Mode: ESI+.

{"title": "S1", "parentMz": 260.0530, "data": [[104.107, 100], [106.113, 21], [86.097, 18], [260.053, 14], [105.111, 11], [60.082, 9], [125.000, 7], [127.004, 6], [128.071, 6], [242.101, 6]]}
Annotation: Ion formula C11H11NNaO5+; adduct and structure open. Another ion of the same compound would help confirm this. Some main peaks are unassigned, so the spectrum may be mixed. Eluted at 0.3 min.

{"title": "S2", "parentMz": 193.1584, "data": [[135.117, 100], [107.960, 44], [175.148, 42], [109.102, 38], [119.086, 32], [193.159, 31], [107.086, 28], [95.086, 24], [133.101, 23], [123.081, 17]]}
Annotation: Ion C13H21O+, likely [M+H]+ of C13H20O; structure open. Eluted at 2.2 min.
Candidates for C13H20O [M+H]+, with the chance of each: Ionone, CC(=O)C=CC1C(C)=CCCC1(C)C: 0.41 | pseudoionone, CC(=O)C=CC=C(C)CCC=C(C)C: 0.13 | 4-(1,2,3-trimethylcyclohex-2-en-1-yl)but-3-en-2-one, CC(=O)C=CC1(C)CCCC(C)=C1C: 0.03 | something else: 0.43
Peak formulas, by exact mass: 95.086 = C7H11+ (C6H10O lost) | 107.086 = C8H11+ (C5H10O lost) | 109.102 = C8H13+ (C5H8O lost) | 119.086 = C9H11+ (C4H10O lost) | 123.081 = C8H11O+ (C5H10 lost) | 133.101 = C10H13+ (C3H8O lost) | 135.117 = C10H15+ (C3H6O lost) | 175.148 = C13H19+ (H2O lost) | 193.159 = precursor

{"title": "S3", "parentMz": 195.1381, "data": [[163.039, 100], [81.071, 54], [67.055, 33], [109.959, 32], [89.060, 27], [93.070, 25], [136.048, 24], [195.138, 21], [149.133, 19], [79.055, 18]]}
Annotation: Ion formula C12H19O2+; adduct and structure open. Eluted at 2.8 min.
Peak formulas, by exact mass: 67.055 = C5H7+ | 79.055 = C6H7+ | 81.071 = C6H9+ | 93.070 = C7H9+ | 149.133 = C11H17+ (CH2O2 lost) | 195.138 = precursor

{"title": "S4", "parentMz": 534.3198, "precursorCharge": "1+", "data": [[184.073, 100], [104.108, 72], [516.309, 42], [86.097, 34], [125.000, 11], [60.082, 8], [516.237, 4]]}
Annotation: Probably PC 18:2, C26H48NO8P, as [M+H]+. Eluted at 3.1 min.
Peak formulas, by exact mass: 60.082 = C3H10N+ | 86.097 = C5H12N+ | 104.108 = C5H14NO+ | 125.000 = C2H6O4P+ | 184.073 = C5H15NO4P+ | 516.309 = C26H47NO7P+ (H2O lost)

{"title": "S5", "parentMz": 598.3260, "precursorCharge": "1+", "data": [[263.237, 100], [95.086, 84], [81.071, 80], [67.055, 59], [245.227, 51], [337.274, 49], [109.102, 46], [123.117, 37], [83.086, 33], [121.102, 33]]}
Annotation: A weak lead: SQMG 18:2, C27H48O11S, [M+NH4]+. Eluted at 4.5 min.
Peak formulas, by exact mass: 67.055 = C5H7+ | 81.071 = C6H9+ | 83.086 = C6H11+ | 95.086 = C7H11+ | 109.102 = C8H13+ | 121.102 = C9H13+ | 123.117 = C9H15+ | 245.227 = C18H29+ | 263.237 = C18H31O+ | 337.274 = C21H37O3+

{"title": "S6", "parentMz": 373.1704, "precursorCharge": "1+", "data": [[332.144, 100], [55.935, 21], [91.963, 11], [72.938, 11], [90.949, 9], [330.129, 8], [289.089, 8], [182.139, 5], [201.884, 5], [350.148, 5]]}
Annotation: Tentative formulas, best first: C27H21N2+ 0.22. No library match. Eluted at 4.5 min.

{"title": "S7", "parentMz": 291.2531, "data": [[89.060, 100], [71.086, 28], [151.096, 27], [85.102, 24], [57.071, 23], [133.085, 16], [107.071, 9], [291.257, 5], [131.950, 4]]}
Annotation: [M+H]+ of C16H34O4; a weak lead is 2-[2-(2-decoxyethoxy)ethoxy]ethanol, CCCCCCCCCCOCCOCCOCCO or something close to it. Class: Organooxygen compounds. Eluted at 4.6 min.
Candidates for C16H34O4 [M+H]+, with the chance of each: 2-[2-(2-decoxyethoxy)ethoxy]ethanol, CCCCCCCCCCOCCOCCOCCO: 0.54 | 2-[2-(2-decan-2-yloxyethoxy)ethoxy]ethanol, CCCCCCCCC(C)OCCOCCOCCO: 0.04 | something else: 0.42
Peak formulas, by exact mass: 57.071 = C4H9+ | 71.086 = C5H11+ | 85.102 = C6H13+ | 107.071 = C4H11O3+ | 151.096 = C6H15O4+

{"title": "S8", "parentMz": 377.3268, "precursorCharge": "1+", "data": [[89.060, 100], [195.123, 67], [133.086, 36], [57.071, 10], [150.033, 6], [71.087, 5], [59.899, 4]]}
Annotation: [M+H]+ of C21H44O5; a weak lead is 2-[2-[2-(2-tridecoxyethoxy)ethoxy]ethoxy]ethanol, CCCCCCCCCCCCCOCCOCCOCCOCCO or something close to it. Class: Organooxygen compounds. Eluted at 7.1 min.
Candidates for C21H44O5 [M+H]+, with the chance of each: 2-[2-[2-(2-tridecoxyethoxy)ethoxy]ethoxy]ethanol, CCCCCCCCCCCCCOCCOCCOCCOCCO: 0.56 | something else: 0.44
Peak formulas, by exact mass: 57.071 = C4H9+ | 71.087 = C5H11+ | 195.123 = C8H19O5+

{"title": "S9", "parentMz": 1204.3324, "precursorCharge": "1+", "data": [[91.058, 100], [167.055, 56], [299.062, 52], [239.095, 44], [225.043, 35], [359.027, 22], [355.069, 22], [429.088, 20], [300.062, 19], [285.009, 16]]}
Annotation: Reads as siloxane background ion. Eluted at 7.4 min.

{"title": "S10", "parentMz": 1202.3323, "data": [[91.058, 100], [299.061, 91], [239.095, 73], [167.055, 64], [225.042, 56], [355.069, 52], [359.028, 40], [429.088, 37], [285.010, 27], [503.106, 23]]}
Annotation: Reads as siloxane background ion. Eluted at 7.5 min.

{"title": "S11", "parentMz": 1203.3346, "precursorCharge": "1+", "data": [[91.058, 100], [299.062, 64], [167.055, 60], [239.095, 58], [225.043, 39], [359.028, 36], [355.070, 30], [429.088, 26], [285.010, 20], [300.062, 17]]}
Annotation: Reads as siloxane background ion. Eluted at 7.6 min.

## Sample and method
Sample origin: Solanum tuberosum
Instrument: Orbitrap
Extract: methanol with 1% acetic acid
Material: tuber skin (periderm)
Keywords: Solanum tuberosum, Colletotrichum coccodes, plant-pathogen interaction
